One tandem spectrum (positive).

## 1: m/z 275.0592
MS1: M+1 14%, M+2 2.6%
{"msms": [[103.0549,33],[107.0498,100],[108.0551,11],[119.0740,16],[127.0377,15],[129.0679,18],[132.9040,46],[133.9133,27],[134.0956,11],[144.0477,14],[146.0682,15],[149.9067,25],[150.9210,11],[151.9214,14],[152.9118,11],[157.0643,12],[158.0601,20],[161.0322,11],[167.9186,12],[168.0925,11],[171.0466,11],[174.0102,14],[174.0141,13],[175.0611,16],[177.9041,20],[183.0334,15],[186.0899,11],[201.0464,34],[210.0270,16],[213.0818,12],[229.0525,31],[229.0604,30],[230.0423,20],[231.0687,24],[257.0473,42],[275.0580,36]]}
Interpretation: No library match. No formula scored well. Losses from the precursor: CO2 to 231.0687, CH2O2 to 229.0525. Small ions: 103.0549 C8H7+. Elutes at 4.4 min. CE 15.

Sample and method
Acquired on: Waters SYNAPT G2-S
